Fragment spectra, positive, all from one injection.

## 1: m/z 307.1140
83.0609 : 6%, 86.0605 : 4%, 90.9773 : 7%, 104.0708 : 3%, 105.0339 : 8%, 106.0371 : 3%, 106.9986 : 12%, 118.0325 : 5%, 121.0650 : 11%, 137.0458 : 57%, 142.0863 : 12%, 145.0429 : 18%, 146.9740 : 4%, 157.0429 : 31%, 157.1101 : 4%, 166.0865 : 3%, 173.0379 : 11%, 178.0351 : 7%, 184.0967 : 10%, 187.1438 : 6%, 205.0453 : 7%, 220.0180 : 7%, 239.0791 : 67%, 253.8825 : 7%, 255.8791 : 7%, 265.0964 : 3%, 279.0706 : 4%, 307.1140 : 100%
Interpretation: Fragments with one fitting formula: 86.0605 C4H8NO+, 83.0609 C4H7N2+. Candidate ion formulas, none certain: C12H23N2O3S2+ 0.16. Eluted at 3.9 min.

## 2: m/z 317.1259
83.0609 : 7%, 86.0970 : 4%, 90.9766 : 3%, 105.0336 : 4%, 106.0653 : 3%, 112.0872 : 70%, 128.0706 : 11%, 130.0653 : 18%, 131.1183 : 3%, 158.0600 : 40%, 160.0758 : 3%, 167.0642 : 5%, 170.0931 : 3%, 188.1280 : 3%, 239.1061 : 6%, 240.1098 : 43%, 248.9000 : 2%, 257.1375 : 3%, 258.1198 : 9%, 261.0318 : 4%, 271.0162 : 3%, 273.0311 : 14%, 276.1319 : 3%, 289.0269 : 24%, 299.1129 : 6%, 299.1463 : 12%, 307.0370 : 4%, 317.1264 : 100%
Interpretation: Fragments with one fitting formula: 130.0653 C9H8N+, 86.0970 C5H12N+, 83.0609 C4H7N2+. Eluted at 3.9 min.

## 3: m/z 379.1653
83.0610 : 2%, 84.9602 : 24%, 89.0602 : 9%, 112.0872 : 2%, 133.0858 : 7%, 246.1357 : 3%, 269.1166 : 11%, 287.1275 : 19% [C17H19O4+], 297.1110 : 6%, 305.1380 : 14% [C18H20NNaO2+•], 315.1224 : 72%, 333.1331 : 38% [C19H20NNaO3+•], 338.0533 : 3%, 338.1378 : 4%, 351.1700 : 3%, 379.1628 : 100% [precursor]
Interpretation: Likely formula C20H24N2O4 ([M+Na]+, ion C20H24N2NaO4+). Another ion of the same compound would help confirm this. (p = 0.81). Eluted at 3.9 min.

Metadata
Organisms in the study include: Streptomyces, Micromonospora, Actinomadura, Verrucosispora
Instrument: Q Exactive
Preparation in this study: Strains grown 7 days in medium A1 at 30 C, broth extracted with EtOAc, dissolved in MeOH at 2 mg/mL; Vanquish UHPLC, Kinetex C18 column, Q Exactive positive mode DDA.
Material: bacterial culture crude extract
Time: 7 days
Extract: ethyl acetate
Strain: PTE-031
Method: Q Exactive, C18, positive mode
Medium: medium A1
Project: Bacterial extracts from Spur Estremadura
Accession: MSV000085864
